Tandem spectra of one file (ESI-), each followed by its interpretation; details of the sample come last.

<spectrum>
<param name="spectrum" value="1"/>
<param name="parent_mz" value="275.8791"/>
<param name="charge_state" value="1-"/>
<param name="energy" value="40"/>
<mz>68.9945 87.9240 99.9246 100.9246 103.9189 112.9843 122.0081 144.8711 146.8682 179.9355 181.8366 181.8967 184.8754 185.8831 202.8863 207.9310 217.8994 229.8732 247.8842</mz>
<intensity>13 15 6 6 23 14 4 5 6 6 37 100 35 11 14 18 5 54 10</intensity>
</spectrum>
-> Likely inorganic or metal-containing ion. Confidence 0.80. The spectrum may be mixed. RT = 2.2 min

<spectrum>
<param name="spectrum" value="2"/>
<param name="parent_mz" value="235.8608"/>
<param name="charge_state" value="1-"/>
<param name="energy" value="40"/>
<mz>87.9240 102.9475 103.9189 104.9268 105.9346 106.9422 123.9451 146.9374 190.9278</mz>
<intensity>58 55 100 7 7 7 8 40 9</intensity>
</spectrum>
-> Likely inorganic or metal-containing ion. Confidence 0.80. The spectrum may be mixed. RT = 2.2 min

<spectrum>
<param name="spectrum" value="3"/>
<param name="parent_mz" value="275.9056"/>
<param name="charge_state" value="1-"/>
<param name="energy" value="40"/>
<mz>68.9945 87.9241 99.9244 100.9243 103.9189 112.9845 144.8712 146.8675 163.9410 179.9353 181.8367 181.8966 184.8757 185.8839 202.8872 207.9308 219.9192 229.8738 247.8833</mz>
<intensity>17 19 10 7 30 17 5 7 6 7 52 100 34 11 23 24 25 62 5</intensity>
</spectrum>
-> Likely inorganic or metal-containing ion. Confidence 0.80. The spectrum may be mixed. RT = 2.2 min

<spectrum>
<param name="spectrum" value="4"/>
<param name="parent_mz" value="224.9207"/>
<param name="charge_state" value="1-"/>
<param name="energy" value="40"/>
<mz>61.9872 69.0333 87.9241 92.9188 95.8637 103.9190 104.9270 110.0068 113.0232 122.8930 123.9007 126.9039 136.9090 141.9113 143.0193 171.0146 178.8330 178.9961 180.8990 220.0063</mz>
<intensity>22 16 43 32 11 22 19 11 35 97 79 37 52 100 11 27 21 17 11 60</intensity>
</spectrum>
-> Likely inorganic or metal-containing ion. Confidence 0.80. The spectrum may be mixed. RT = 2.2 min

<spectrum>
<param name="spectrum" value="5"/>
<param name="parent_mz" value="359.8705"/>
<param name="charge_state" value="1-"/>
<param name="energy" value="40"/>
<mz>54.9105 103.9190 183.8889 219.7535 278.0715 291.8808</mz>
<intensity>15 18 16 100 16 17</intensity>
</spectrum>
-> Likely inorganic or metal-containing ion. Confidence 0.65. RT = 2.1 min

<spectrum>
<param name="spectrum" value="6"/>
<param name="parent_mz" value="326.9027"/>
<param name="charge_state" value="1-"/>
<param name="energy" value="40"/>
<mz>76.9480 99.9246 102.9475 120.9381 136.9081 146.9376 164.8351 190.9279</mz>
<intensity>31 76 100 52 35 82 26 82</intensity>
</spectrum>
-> Likely inorganic or metal-containing ion. Confidence 0.80. RT = 2.2 min

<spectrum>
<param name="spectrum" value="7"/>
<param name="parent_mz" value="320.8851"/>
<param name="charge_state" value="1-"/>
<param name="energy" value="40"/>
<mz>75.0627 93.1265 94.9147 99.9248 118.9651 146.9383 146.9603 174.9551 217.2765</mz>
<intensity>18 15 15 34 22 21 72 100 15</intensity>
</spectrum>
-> Likely inorganic or metal-containing ion. Confidence 0.80. RT = 2.2 min

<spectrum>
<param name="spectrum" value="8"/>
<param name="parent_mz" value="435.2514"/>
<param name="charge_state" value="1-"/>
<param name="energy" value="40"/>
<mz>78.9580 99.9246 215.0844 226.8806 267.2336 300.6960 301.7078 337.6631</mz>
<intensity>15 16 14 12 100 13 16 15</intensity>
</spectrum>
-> Tentative composition C21H40O7P-. This scan alone may not settle the call. RT = 2.1 min

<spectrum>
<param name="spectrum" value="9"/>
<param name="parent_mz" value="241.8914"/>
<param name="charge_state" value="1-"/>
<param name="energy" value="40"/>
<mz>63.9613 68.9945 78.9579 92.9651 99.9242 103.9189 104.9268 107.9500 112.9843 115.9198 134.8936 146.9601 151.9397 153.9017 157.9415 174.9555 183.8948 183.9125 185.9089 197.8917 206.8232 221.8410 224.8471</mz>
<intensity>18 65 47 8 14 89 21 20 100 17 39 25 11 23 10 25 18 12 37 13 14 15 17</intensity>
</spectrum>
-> Likely inorganic or metal-containing ion. Confidence 0.80. The spectrum may be mixed. RT = 2.2 min

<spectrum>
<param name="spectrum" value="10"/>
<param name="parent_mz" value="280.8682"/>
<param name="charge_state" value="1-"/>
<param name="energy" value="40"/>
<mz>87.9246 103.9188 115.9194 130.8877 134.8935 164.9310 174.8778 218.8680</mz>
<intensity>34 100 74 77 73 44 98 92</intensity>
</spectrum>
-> Likely inorganic or metal-containing ion. Confidence 0.65. The spectrum may be mixed. RT = 2.1 min

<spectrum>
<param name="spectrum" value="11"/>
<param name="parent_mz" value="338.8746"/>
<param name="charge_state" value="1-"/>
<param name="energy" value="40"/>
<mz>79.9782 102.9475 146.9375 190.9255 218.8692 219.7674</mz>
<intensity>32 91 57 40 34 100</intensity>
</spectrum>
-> Likely inorganic or metal-containing ion. Confidence 0.65. The spectrum may be mixed. RT = 2.1 min

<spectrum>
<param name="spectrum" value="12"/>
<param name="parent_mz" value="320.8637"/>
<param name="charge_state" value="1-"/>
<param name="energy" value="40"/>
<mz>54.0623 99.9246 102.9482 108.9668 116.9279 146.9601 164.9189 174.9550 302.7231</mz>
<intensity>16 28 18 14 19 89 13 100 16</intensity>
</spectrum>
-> Likely inorganic or metal-containing ion. Confidence 0.80. The spectrum may be mixed. RT = 2.2 min

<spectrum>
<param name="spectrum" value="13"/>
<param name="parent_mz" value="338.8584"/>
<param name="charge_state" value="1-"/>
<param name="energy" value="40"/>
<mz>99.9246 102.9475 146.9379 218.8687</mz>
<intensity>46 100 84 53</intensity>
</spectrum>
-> Likely inorganic or metal-containing ion. Confidence 0.80. The spectrum may be mixed. RT = 2.1 min

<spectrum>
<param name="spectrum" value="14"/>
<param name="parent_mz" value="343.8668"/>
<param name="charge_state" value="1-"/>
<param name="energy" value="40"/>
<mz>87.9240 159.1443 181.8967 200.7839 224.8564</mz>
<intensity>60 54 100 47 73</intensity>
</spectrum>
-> Likely inorganic or metal-containing ion. Confidence 0.65. RT = 2.2 min

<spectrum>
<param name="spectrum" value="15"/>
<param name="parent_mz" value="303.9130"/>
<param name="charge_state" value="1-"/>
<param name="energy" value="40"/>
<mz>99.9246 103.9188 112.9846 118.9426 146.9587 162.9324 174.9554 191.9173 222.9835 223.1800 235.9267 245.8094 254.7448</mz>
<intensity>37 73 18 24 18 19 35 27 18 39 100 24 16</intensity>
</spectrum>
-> Likely inorganic or metal-containing ion. Confidence 0.65. RT = 2.2 min

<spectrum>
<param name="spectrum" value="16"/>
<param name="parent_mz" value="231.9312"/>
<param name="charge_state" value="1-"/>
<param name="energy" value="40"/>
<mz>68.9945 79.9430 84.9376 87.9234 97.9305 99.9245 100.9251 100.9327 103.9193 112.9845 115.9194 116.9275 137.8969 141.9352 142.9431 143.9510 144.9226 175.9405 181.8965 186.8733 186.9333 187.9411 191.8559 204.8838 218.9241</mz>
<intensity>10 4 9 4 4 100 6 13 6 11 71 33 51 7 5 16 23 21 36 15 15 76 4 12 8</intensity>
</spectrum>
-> Likely inorganic or metal-containing ion. Confidence 0.80. RT = 2.2 min

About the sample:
Source: Edwardsiella tarda
MS platform: Agilent 6470A
Sample metadata: material: Bacterial cells; medium: M9 minimal medium; treatment: control (no arginine); time: 5 h; strain: ATCC 15947; sample source: Wild-type
Dataset: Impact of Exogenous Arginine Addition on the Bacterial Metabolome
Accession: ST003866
